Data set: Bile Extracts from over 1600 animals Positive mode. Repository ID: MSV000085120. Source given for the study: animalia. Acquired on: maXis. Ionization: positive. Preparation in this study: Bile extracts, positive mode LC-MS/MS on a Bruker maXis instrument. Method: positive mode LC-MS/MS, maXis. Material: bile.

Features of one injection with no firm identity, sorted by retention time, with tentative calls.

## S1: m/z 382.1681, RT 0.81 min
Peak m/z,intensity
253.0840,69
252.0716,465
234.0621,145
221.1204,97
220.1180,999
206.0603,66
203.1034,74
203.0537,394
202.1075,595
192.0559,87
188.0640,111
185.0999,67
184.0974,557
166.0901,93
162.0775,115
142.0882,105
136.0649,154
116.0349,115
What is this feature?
[M+H]+ of C15H27NO10; a weak lead is CC(C)(COC1OC(CO)C(O)C(O)C1O)C(O)C(=O)NCCC(=O)O or something close to it. Class: Fatty Acyls. Estimated probability 0.53.
Annotated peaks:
252.0716 C8H14NO8+ (loss of C7H14O2)
234.0621 C8H12NO7+ (loss of C7H16O3)
220.1180 C9H18NO5+ (loss of C6H10O5)
206.0603 C14H8NO+ (loss of CH20O9)
203.0537 C8H11O6+ (loss of C7H17NO4)
202.1075 C9H16NO4+ (loss of C6H12O6)
184.0974 C9H14NO3+ (loss of C6H14O7)
116.0349 C4H6NO3+
Ranked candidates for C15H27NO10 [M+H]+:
CC(C)(COC1OC(CO)C(O)C(O)C1O)C(O)C(=O)NCCC(=O)O: 22%
other: 78%

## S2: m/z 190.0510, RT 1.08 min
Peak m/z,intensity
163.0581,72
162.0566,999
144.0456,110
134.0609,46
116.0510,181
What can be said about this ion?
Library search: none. No formula scored well. Losses from the precursor: CO to 162.0566, CH2O2 to 144.0456, C2H2O3 to 116.0510.

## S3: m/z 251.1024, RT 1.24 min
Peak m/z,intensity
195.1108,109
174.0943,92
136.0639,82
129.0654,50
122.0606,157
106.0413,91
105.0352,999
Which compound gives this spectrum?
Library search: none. No formula scored well. Losses from the precursor: C5H7NO3 to 122.0606. By mass alone: 129.0654 C5H9N2O2+, 122.0606 C7H8NO+.

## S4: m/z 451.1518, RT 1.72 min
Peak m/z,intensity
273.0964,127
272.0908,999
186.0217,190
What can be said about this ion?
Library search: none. Candidate ion formulas, none certain: C21H27N2O7S+, score 0.22.

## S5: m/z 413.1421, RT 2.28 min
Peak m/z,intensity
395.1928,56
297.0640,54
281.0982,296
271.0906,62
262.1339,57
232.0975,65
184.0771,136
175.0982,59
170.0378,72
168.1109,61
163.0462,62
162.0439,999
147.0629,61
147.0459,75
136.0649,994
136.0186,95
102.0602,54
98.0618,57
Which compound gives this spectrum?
Composition C15H21N6O8+; not identified further. This scan alone may not settle the call.

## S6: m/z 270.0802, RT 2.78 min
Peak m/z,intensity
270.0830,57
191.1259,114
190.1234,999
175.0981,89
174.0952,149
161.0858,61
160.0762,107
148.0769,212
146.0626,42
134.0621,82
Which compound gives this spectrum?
Tentative composition C12H16NO4S+. Estimated probability 0.65.
Annotated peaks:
190.1234 C12H16NO+ (loss of SO3)
160.0762 C10H10NO+ (loss of C2H6O3S)
146.0626 C6H12NOS+ (loss of C6H4O3)
134.0621 C5H12NOS+ (loss of C7H4O3)
Ranked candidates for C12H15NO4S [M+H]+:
CC1=CC(C)(C)Nc2ccc(OS(=O)(=O)O)cc21 (in silico): 13%
other: 87%

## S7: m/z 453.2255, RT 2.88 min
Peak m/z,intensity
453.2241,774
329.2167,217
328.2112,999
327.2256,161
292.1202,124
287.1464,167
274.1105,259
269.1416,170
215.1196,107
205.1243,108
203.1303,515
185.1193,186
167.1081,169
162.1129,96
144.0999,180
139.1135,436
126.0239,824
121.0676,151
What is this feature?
C19H37N2O8S+; most likely C19H36N2O8S as [M+H]+. No structure assigned. Estimated probability 0.84.
Annotated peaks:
453.2241 precursor
328.2112 C17H30NO5+ (loss of C2H7NO3S)
327.2256 C17H31N2O4+ (loss of C2H6O4S)
292.1202 C12H22NO5S+ (loss of C7H15NO3)
274.1105 C12H20NO4S+ (loss of C7H17NO4)
269.1416 C11H25O5S+ (loss of C8H12N2O3)
215.1196 C10H19N2OS+
205.1243 C10H21O2S+
203.1303 C13H17NO+•
185.1193 C13H15N+•
162.1129 C7H16NO3+
126.0239 C5H6N2S+•
121.0676 C5H13OS+
Ranked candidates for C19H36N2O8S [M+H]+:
C[N+](C)(C)CC(CC(=O)[O-])OC(=O)CCCCCCCCC(=O)NCCS(=O)(=O)O (in silico): 21%
other: 79%

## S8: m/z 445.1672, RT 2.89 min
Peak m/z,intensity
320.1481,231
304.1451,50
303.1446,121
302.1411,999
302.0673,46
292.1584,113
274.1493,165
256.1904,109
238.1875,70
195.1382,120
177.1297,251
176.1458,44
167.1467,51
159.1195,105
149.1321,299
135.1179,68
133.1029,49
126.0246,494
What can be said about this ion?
C16H33N2O8S2+; most likely C16H32N2O8S2 as [M+H]+. No structure assigned. Estimated probability 0.87.
Annotated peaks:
302.1411 C14H24NO4S+ (loss of C2H9NO4S)
292.1584 C13H26NO4S+ (loss of C3H7NO4S)
256.1904 C14H26NO3+ (loss of C2H7NO5S2)
195.1382 C12H19O2+
177.1297 C9H21OS+
176.1458 C9H22NS+
159.1195 C9H19S+
149.1321 C11H17+
126.0246 C5H6N2S+•
Ranked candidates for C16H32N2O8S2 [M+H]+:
O=C(CCCCCCCCCCC(=O)NCCS(=O)(=O)O)NCCS(=O)(=O)O (in silico): 20%
other: 80%

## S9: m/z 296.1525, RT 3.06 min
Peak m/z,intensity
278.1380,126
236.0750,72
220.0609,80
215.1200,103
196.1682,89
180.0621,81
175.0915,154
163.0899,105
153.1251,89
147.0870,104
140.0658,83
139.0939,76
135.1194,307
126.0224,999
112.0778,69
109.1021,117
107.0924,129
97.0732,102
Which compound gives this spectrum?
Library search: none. No formula scored well. By mass alone: 109.1021 C8H13+.

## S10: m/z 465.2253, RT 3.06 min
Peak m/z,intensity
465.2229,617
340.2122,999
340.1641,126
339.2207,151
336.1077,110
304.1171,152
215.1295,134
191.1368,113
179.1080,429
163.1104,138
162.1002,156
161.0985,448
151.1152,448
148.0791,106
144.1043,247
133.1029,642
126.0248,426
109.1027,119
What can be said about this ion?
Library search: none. No formula scored well.

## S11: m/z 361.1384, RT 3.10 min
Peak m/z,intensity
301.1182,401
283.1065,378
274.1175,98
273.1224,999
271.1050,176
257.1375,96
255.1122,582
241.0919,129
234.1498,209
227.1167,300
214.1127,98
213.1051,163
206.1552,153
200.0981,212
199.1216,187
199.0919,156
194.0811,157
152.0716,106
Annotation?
C18H21N2O6+; most likely C18H20N2O6 as [M+H]+. No structure assigned. Estimated probability 0.81.
Annotated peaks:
301.1182 C16H17N2O4+ (loss of C2H4O2)
283.1065 C16H15N2O3+ (loss of C2H6O3)
273.1224 C15H17N2O3+ (loss of C3H4O3)
271.1050 C12H17NO6+•
255.1122 C15H15N2O2+ (loss of C3H6O4)
227.1167 C14H15N2O+ (loss of C4H6O5)
199.1216 C13H15N2+ (loss of C5H6O6)
194.0811 C10H12NO3+ (loss of C8H9NO3)

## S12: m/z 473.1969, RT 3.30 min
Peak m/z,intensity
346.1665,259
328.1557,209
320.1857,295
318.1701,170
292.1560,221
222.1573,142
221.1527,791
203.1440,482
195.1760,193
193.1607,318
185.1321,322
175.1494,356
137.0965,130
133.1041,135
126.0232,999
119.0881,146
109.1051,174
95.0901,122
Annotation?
Tentative composition C20H34NaO11+. This spectrum alone may not be enough to confirm it.

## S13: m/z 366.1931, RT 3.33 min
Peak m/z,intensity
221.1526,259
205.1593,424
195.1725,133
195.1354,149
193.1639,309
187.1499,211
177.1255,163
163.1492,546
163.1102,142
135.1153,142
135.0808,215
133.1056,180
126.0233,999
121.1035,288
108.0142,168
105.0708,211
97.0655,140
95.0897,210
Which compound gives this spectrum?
Tentative composition C16H32NO6S+. This scan alone may not settle the call.

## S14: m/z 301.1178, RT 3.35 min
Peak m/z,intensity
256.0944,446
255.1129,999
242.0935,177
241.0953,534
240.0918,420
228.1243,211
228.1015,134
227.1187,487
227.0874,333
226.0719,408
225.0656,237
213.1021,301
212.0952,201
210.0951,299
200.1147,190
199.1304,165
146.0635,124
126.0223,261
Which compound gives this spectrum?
C16H17N2O4+; most likely C16H16N2O4 as [M+H]+. No structure assigned. Estimated probability 0.82.
Annotated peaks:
255.1129 C15H15N2O2+ (loss of CH2O2)
242.0935 C15H14O3+•
241.0953 C14H13N2O2+ (loss of C2H4O2)
228.1015 C14H14NO2+ (loss of C2H3NO2)
227.1187 C14H15N2O+ (loss of C2H2O3)
226.0719 C13H10N2O2+•
225.0656 C13H9N2O2+ (loss of C3H8O2)
213.1021 C13H13N2O+ (loss of C3H4O3)
212.0952 C13H12N2O+•

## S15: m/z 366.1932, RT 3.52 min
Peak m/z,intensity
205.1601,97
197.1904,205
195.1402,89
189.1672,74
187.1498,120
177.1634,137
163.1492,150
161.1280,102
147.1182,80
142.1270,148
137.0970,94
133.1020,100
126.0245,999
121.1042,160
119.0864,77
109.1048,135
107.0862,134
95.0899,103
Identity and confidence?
Tentative composition C16H32NO6S+. Much of the strong signal is not assigned to this ion.

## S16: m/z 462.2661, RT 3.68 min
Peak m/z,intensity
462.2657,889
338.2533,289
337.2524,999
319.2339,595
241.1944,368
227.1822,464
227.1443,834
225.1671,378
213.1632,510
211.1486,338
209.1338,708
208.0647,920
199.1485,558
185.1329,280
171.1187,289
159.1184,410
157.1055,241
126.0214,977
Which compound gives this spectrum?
Tentative composition C26H40NO4S+. Estimated probability 0.64.
Annotated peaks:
462.2657 precursor
337.2524 C24H33O+ (loss of C2H7NO3S)
319.2339 C20H33NS+•
241.1944 C18H25+
227.1822 C14H27S+
227.1443 C16H19O+
225.1671 C14H25S+
213.1632 C16H21+
211.1486 C16H19+
208.0647 C7H14NO4S+
199.1485 C15H19+
185.1329 C14H17+
126.0214 C2H8NO3S+

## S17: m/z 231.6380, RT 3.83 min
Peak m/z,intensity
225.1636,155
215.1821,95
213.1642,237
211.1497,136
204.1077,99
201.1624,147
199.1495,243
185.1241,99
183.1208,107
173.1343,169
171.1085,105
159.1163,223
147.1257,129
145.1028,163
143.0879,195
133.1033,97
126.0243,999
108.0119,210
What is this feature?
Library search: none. No formula scored well.

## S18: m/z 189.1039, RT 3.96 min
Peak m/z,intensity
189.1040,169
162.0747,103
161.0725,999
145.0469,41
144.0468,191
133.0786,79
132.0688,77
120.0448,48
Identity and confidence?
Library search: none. No formula scored well. Losses from the precursor: C2H4 to 161.0725, C2H7N to 144.0468.

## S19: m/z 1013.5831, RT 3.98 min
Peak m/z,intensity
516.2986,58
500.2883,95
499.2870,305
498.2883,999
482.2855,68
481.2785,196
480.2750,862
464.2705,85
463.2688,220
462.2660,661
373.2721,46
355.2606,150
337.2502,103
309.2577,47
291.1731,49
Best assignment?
Tentative composition C52H89N2O13S2+. Another ion of the same compound would help confirm this. Estimated probability 0.70.
Annotated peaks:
309.2577 C23H33+

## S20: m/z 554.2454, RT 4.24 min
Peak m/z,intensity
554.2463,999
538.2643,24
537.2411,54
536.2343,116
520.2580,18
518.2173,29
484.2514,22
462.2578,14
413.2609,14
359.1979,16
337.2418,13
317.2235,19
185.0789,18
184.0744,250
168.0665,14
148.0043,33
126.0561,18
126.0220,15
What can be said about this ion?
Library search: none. Candidate ion formulas, none certain: C30H34F2N3O5+, score 0.88. The first would be C30H33F2N3O5 as [M+H]+. Under C30H34F2N3O5+: fragment formulas: 536.2343 C30H32F2N3O4+, 168.0665 C5H11FNO4+, 126.0561 C3H9FNO3+. Losses from the precursor: H2O to 536.2343.

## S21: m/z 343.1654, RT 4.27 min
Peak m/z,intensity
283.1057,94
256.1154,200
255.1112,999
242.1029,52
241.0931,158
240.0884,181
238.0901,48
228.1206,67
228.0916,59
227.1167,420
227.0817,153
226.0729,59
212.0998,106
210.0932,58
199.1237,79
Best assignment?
C19H23N2O4+; most likely C19H22N2O4 as [M+H]+. No structure assigned. Estimated probability 0.80.
Annotated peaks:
283.1057 C16H15N2O3+ (loss of C3H8O)
255.1112 C15H15N2O2+ (loss of C4H8O2)
240.0884 C14H12N2O2+•
227.1167 C14H15N2O+ (loss of C5H8O3)
227.0817 C13H11N2O2+ (loss of C6H12O2)
199.1237 C13H15N2+ (loss of C6H8O4)

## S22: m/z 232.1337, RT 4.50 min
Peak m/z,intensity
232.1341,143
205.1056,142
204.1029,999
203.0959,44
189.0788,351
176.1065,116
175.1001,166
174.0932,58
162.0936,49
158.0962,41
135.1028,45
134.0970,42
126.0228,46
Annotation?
C14H18NO2+; most likely C14H17NO2 as [M+H]+. No structure assigned. Estimated probability 0.71.
Annotated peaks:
232.1341 precursor
204.1029 C12H14NO2+ (loss of C2H4)
189.0788 C11H11NO2+•
176.1065 C11H14NO+ (loss of C3H4O)
158.0962 C11H12N+ (loss of C3H6O2)
134.0970 C9H12N+ (loss of C5H6O2)
Ranked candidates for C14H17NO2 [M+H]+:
6-ethoxy-2,2,4-trimethylquinolin-8-one, CCOC1=CC(=O)C2=NC(C)(C)C=C(C)C2=C1: 17%
other: 83%

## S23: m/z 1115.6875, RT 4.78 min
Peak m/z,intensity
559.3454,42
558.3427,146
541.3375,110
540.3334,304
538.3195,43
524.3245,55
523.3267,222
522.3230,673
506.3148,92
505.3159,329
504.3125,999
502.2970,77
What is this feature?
Composition C58H103N2O14S2+; not identified further. Much of the strong signal is not assigned to this ion.

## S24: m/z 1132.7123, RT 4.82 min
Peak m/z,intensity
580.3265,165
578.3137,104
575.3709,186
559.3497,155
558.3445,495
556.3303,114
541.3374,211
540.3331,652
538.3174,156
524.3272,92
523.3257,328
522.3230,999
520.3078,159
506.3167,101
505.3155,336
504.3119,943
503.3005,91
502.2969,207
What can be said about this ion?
Composition C58H106N3O14S2+; not identified further. Another ion of the same compound would help confirm this. Much of the strong signal is not assigned to this ion.

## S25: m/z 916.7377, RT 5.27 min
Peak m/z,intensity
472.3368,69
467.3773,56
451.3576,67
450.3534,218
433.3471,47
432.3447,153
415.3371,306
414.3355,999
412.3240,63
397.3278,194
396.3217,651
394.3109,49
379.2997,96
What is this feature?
Tentative composition C54H98N3O8+. Another ion of the same compound would help confirm this. Estimated probability 0.51.
Annotated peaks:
472.3368 C24H46N3O6+
450.3534 C22H48N3O6+
414.3355 C27H44NO2+
396.3217 C22H42N3O3+
394.3109 C27H40NO+
379.2997 C27H39O+
